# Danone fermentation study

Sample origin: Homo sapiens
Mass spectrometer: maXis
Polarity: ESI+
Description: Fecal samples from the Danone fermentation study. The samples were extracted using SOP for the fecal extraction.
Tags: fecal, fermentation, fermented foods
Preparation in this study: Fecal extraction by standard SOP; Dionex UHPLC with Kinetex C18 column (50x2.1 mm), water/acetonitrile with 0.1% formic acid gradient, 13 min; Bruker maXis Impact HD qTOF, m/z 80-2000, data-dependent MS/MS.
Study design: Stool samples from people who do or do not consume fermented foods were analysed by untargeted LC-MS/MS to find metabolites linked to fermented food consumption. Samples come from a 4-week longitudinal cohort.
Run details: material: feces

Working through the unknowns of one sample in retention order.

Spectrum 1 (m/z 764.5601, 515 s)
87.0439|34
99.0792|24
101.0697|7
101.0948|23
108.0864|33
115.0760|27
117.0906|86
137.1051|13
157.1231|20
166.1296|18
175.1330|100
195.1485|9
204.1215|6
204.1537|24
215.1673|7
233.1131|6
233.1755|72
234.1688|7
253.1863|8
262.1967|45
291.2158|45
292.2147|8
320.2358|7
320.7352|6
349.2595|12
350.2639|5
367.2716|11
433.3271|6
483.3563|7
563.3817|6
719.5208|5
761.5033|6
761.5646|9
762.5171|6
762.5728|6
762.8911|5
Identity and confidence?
Tentatively the lipid PC 36:4 (C44H80NO8P, [M+H-H2O]+). This scan alone may not settle the call. Confidence 0.68.
Annotated peaks: m/z 87.0439 C4H7O2+; m/z 115.0760 C6H11O2+; m/z 117.0906 C6H13O2+; m/z 175.1330 C9H19O3+; m/z 233.1755 C12H25O4+; m/z 234.1688 C11H24NO4+; m/z 367.2716 C21H37NO4+•; m/z 483.3563 C28H52O4P+

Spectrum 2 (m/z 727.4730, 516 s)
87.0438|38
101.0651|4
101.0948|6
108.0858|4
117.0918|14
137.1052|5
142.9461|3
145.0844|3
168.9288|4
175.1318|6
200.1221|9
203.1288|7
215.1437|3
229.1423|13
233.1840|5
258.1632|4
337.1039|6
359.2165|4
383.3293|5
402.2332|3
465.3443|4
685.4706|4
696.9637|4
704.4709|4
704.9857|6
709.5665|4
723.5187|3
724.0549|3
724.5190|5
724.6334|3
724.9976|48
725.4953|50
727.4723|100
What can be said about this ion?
By mass alone: 117.0918 C6H13O2+, 87.0438 C4H7O2+.

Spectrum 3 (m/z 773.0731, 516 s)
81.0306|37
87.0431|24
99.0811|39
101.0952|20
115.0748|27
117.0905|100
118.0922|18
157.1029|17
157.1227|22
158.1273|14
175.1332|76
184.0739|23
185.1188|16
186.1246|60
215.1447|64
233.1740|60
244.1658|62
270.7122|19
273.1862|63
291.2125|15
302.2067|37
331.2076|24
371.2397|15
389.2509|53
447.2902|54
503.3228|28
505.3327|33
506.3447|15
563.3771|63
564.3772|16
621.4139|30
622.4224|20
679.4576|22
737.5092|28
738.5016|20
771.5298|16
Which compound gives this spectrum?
By mass alone: 157.1227 C9H17O2+, 99.0811 C6H11O+, 87.0431 C4H7O2+.

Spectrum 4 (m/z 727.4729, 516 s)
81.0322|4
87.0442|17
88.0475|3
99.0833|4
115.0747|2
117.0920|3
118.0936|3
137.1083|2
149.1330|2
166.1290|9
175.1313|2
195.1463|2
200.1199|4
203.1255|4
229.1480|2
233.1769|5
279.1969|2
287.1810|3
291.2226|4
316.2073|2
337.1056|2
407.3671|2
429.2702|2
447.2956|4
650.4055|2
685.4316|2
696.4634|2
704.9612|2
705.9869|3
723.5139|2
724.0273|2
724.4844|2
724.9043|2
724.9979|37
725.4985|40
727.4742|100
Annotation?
By mass alone: 149.1330 C11H17+, 87.0442 C4H7O2+.

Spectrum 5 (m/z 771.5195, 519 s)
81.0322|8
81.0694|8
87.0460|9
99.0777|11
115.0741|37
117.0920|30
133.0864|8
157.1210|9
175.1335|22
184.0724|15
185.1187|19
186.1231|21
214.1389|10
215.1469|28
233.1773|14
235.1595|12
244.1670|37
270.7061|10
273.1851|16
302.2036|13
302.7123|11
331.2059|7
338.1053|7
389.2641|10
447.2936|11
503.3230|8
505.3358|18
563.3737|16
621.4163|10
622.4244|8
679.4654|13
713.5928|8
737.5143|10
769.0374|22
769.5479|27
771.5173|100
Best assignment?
By mass alone: 133.0864 C6H13O3+, 81.0694 C6H9+.

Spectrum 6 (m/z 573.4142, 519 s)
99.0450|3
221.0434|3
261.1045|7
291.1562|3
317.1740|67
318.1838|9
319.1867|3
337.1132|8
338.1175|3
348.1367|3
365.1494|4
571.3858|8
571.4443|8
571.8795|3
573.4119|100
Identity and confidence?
Ion formula probably C35H57O6+. This scan alone may not settle the call. Confidence 0.81.
Annotated peaks: m/z 221.0434 C11H9O5+; m/z 317.1740 C19H25O4+; m/z 318.1838 C19H26O4+•; m/z 573.4119 C35H57O6+ (precursor)

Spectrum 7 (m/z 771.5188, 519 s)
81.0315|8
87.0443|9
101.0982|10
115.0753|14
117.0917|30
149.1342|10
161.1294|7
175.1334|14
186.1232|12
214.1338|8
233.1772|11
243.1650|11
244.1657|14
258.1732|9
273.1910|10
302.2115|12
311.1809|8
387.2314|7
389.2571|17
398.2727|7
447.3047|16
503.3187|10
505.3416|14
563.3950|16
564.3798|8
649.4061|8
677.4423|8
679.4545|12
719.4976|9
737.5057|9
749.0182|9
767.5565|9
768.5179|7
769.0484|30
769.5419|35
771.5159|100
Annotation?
By mass alone: 117.0917 C6H13O2+, 115.0753 C6H11O2+, 87.0443 C4H7O2+.

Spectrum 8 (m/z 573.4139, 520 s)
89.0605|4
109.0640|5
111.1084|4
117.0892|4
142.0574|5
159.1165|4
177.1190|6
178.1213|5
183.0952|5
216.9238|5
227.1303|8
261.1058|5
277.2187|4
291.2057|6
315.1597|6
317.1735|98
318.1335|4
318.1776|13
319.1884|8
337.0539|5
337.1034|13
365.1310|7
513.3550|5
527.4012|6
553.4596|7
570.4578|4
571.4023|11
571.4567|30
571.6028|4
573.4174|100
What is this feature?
Ion formula probably C35H57O6+. Confidence 0.57.
Annotated peaks: m/z 109.0640 C7H9O+; m/z 159.1165 C12H15+; m/z 315.1597 C19H23O4+; m/z 317.1735 C19H25O4+; m/z 319.1884 C19H27O4+; m/z 513.3550 C32H49O5+ (C3H8O lost); m/z 573.4174 C35H57O6+ (precursor)

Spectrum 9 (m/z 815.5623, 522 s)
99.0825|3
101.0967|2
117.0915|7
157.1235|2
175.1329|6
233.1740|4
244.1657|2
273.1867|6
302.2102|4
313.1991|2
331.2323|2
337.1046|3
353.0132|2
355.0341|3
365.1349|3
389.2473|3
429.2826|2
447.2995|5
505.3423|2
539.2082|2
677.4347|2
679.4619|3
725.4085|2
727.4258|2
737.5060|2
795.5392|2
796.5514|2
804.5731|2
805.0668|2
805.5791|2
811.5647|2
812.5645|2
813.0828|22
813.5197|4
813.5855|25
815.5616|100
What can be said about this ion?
Ion formula probably C42H82NNaO10P+. What was isolated is the M+1 isotope of that ion.

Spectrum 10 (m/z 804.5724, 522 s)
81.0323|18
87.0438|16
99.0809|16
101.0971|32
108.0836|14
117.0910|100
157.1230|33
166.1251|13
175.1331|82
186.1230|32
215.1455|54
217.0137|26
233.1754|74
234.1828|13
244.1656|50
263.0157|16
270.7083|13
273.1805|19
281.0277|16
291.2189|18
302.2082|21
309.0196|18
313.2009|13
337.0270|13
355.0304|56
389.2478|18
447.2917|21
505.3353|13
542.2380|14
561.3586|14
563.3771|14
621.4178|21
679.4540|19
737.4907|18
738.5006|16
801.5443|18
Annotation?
By mass alone: 117.0910 C6H13O2+, 99.0809 C6H11O+, 87.0438 C4H7O2+.

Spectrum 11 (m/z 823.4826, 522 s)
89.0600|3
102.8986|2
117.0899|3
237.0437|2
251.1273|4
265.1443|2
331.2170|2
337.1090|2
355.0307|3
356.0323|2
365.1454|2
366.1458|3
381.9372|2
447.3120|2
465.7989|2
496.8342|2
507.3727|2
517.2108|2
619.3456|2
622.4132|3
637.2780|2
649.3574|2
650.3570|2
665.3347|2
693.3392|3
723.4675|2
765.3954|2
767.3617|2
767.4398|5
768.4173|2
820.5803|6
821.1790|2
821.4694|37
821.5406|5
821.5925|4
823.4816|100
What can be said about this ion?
Ion formula probably C42H72NaO14+. This scan alone may not settle the call.

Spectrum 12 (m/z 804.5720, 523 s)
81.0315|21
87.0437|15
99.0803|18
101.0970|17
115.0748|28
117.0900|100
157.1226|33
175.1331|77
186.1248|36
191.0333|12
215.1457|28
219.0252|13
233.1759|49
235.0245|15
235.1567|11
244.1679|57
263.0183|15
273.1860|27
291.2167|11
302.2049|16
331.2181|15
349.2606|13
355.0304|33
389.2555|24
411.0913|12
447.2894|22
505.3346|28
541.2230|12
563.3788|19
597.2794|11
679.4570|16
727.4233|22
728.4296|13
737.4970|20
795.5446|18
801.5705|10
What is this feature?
By mass alone: 157.1226 C9H17O2+, 87.0437 C4H7O2+.

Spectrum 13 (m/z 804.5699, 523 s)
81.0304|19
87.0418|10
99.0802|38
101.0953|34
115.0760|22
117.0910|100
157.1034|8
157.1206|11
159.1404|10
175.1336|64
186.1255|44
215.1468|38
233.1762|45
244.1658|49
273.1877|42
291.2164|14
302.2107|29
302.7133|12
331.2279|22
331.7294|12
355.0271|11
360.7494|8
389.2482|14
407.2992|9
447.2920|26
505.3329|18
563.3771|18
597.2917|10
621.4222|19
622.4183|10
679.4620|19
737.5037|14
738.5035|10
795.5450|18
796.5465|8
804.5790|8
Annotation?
By mass alone: 117.0910 C6H13O2+, 115.0760 C6H11O2+.

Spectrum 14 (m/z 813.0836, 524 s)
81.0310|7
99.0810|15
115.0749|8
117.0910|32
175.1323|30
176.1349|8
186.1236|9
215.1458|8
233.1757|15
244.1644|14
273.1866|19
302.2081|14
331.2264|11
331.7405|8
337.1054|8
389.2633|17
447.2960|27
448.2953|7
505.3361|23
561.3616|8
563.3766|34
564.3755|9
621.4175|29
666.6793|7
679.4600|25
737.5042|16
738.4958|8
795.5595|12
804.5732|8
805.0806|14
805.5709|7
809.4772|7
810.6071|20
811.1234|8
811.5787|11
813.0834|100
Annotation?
By mass alone: 117.0910 C6H13O2+, 99.0810 C6H11O+.

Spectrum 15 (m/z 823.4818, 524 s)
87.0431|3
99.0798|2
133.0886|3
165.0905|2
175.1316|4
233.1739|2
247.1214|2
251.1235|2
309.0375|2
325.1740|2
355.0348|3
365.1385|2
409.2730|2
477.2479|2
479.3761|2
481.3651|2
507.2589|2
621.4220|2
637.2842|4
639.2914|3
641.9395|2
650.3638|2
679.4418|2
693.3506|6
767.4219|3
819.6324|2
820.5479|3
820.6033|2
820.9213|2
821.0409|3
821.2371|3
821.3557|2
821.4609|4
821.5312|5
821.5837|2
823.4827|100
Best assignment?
Ion formula probably C42H72NaO14+. This scan alone may not settle the call.

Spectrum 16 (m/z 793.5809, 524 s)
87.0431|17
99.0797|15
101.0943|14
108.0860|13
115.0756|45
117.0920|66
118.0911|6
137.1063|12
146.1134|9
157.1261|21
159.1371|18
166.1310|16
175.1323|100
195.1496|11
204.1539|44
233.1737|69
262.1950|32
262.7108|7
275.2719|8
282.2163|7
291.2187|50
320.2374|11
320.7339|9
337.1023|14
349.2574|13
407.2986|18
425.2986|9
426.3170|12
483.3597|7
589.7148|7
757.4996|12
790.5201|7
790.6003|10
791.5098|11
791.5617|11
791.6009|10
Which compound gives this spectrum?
By mass alone: 137.1063 C8H13N2+, 115.0756 C6H11O2+, 87.0431 C4H7O2+.
